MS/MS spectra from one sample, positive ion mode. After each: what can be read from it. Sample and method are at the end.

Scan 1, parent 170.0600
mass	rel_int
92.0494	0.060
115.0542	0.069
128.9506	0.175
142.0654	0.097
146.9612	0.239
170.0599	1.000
The ion is C11H8NO+. Elutes at 0.9 min.

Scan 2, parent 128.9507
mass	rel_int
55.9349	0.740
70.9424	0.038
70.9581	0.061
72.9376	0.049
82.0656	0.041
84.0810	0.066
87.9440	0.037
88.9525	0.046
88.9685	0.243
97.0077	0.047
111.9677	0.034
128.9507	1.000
Reads as inorganic or metal-containing ion. Confidence 0.80. Elutes at 1.2 min.

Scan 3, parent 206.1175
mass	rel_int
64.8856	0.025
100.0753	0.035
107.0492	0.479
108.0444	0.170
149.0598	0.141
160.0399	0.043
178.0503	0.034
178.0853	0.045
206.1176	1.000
Likely formula C12H15NO2 ([M+H]+, ion C12H16NO2+). Confidence 0.72. Elutes at 0.6 min.
Peak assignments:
- 206.1176 C12H16NO2+ (precursor)
- 178.0853 C10H12NO2+ (loss of C2H4)
- 149.0598 C9H9O2+ (loss of C3H7N)
- 108.0444 C6H6NO+ (loss of C6H10O)
- 107.0492 C7H7O+ (loss of C5H9NO)
- 100.0753 C5H10NO+
Ranked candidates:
- N-cyclopropyl-3-(4-hydroxyphenyl)propanamide, O=C(CCc1ccc(O)cc1)NC1CC1 as [M+H]+ (0.26)
- O=C(CCc1ccc(O)cc1)NCCCO as [M+H-H2O]+ (in silico) (0.03)
- not listed (0.71)

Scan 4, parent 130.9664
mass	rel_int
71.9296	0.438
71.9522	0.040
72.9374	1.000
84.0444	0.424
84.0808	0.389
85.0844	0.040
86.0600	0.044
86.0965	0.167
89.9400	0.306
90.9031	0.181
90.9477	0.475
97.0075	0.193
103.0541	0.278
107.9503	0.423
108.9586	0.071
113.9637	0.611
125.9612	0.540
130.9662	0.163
Reads as inorganic or metal-containing ion. Confidence 0.80. Elutes at 0.6 min.

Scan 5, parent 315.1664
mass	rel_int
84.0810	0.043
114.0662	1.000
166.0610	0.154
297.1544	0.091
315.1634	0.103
Likely formula C13H22N4O5 ([M+H]+, ion C13H23N4O5+). Confidence 0.86. Elutes at 0.6 min.
Peak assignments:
- 315.1634 C13H23N4O5+ (precursor)
- 297.1544 C13H21N4O4+ (loss of H2O)
- 166.0610 C7H8N3O2+
- 114.0662 C4H8N3O+
- 84.0810 C5H10N+

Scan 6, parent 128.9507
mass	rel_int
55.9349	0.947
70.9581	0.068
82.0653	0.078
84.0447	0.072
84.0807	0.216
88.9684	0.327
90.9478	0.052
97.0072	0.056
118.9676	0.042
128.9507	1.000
Reads as inorganic or metal-containing ion. Confidence 0.80. Elutes at 0.7 min.

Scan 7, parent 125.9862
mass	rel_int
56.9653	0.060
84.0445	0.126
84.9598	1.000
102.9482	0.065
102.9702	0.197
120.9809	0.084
Likely calcium adduct ion: CaC3H4NO2+. Confidence 0.65. Elutes at 0.6 min.

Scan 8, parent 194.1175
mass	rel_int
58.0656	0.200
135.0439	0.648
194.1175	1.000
[M]+ of C11H16NO2; best candidate, uncertain: (4-carboxyphenyl)methyl-trimethylazanium, C[N+](C)(C)Cc1ccc(C(=O)O)cc1. Confidence 0.58. Elutes at 1.1 min.
Peak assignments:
- 194.1175 C11H16NO2+ (precursor)
- 135.0439 C8H7O2+ (loss of C3H9N)
- 58.0656 C3H8N+
Ranked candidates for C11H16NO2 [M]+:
- (4-carboxyphenyl)methyl-trimethylazanium, C[N+](C)(C)Cc1ccc(C(=O)O)cc1 (0.58)
- (3-carboxyphenyl)methyl-trimethylazanium, C[N+](C)(C)Cc1cccc(C(=O)O)c1 (0.06)
- not listed (0.36)

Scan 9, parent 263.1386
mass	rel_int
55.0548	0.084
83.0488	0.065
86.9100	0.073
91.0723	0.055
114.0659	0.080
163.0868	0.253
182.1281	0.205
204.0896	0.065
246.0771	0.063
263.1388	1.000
Ion formula probably C14H19N2O3+. Another ion of the same compound would help confirm this. Elutes at 0.6 min.

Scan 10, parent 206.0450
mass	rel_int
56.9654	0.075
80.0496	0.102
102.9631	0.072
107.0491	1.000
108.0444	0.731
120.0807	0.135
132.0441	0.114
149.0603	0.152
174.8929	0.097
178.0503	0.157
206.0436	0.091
Ion formula probably C10H8NO4+. Confidence 0.88. Elutes at 0.6 min.
Peak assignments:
- 206.0436 C10H8NO4+ (precursor)
- 178.0503 C9H8NO3+ (loss of CO)
- 132.0441 C8H6NO+ (loss of C2H2O3)
- 108.0444 C6H6NO+ (loss of C4H2O3)
- 107.0491 C7H7O+ (loss of C3HNO3)
Ranked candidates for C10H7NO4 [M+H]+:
- xanthurenic acid, O=C(O)c1cc(O)c2cccc(O)c2n1 (0.42)
- not listed (0.58)

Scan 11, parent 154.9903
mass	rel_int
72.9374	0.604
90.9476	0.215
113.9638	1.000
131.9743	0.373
Reads as inorganic or metal-containing ion. Confidence 0.80. Elutes at 1.2 min.

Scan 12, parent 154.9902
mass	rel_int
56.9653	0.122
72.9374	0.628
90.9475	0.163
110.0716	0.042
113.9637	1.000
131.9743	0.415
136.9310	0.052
Reads as inorganic or metal-containing ion. Confidence 0.80. Elutes at 0.7 min.

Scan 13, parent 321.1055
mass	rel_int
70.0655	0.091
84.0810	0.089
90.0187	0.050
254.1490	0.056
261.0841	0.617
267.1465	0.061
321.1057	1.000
Ion formula probably C13H18N2NaO6+. This scan alone may not settle the call. Confidence 0.81. Elutes at 0.6 min.
Peak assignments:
- 321.1057 C13H18N2NaO6+ (precursor)
- 261.0841 C11H14N2NaO4+ (loss of C2H4O2)
- 90.0187 C2H4NO3+
- 84.0810 C5H10N+
- 70.0655 C4H8N+

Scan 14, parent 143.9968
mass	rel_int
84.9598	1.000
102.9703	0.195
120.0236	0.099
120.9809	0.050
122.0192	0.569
Reads as inorganic or metal-containing ion. This scan alone may not settle the call. Confidence 0.78. Elutes at 1.3 min.

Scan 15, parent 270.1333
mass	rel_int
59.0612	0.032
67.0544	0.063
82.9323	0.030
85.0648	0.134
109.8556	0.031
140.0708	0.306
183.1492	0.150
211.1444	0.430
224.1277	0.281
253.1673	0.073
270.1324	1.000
Ion formula probably C13H20NO5+. This scan alone may not settle the call. Confidence 0.80. Elutes at 0.7 min.
Peak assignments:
- 270.1324 C13H20NO5+ (precursor)
- 224.1277 C12H18NO3+ (loss of CH2O2)
- 140.0708 C7H10NO2+
- 85.0648 C5H9O+
- 67.0544 C5H7+

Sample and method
Sample origin: Mus musculus
Acquired on: Q Exactive
Preparation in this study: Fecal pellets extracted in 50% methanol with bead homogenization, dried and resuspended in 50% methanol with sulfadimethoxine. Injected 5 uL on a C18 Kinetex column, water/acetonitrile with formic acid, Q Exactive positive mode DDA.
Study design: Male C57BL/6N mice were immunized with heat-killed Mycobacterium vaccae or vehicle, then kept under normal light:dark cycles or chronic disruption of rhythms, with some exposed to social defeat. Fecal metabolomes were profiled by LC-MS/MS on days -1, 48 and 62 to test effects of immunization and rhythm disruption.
Strain: C57BL/6N
Material: feces
Latitude and longitude as deposited: 40.10 N, 107.25 W
Social defeat: SD
Setting: normal light:dark cycle
Method: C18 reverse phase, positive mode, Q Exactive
Treatment: vehicle (borate-buffered saline)
Time: day -1
Study: ONR Primary - Stool
